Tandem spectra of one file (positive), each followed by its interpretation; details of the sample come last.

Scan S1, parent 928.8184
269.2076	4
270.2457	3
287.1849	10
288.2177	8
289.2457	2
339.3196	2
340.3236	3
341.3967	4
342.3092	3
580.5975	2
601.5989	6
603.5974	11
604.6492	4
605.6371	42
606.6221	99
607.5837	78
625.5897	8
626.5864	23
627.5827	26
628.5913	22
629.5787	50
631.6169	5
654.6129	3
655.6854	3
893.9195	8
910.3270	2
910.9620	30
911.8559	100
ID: The ion is C59H108NO6+. What was isolated is the M+2 isotope of that ion. RT 27.9 min.

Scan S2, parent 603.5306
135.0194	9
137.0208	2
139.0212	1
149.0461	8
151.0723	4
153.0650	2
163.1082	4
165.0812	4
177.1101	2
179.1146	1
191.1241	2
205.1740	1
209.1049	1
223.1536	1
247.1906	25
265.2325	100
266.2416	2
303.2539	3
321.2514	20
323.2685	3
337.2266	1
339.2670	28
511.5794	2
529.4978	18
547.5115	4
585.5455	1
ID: The ion is C39H71O4+. This scan alone may not settle the call. RT 27.9 min.

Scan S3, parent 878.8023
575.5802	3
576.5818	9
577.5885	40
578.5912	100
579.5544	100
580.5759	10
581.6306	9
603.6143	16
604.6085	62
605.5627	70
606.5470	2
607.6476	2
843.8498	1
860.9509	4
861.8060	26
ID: The ion is C55H106NO6+. What was isolated is the M+2 isotope of that ion. RT 28.1 min.

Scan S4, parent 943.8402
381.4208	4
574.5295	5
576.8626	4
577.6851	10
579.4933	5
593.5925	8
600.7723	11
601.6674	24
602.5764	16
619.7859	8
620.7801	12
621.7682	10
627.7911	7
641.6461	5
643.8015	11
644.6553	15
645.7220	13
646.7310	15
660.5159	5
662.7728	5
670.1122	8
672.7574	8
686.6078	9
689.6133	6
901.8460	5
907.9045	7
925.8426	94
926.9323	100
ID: Tentative composition C59H111N2O6+. This ion alone may not settle the call. RT 28.1 min.

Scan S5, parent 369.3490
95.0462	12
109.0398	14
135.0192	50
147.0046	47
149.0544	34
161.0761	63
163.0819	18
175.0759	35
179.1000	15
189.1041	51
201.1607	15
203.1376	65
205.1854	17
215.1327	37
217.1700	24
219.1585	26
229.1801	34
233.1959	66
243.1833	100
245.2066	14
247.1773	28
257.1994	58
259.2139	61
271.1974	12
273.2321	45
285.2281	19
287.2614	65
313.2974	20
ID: Tentative composition C27H45+. This scan alone may not settle the call. Some main peaks are unassigned, so the spectrum may be mixed. RT 28.1 min.

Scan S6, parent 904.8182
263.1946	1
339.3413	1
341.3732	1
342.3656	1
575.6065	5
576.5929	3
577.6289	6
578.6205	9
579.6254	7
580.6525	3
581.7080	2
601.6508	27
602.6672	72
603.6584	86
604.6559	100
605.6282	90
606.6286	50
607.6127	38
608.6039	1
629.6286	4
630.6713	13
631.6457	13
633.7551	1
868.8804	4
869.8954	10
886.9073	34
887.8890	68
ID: The ion is C57H108NO6+. What was isolated is the M+2 isotope of that ion. RT 28.1 min.

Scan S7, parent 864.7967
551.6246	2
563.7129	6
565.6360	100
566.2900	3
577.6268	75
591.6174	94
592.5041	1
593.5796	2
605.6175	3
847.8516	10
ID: The ion is C54H106NO6+. This scan alone may not settle the call. RT 28.1 min.

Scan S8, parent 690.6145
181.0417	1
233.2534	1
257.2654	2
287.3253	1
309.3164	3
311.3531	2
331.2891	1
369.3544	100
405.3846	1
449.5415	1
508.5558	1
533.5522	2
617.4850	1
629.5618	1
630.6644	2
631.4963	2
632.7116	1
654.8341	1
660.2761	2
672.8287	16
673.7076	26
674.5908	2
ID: Tentative composition C47H80NO2+. This scan alone may not settle the call. RT 28.1 min.

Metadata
Organism: Homo sapiens
Mass spectrometer: LTQ Velos ETD
Study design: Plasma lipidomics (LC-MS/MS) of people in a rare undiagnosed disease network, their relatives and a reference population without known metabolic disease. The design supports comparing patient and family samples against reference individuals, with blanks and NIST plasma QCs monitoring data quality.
Method: LC-MS/MS lipidomics positive mode
Clinical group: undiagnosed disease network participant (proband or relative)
Material: blood plasma
Dataset: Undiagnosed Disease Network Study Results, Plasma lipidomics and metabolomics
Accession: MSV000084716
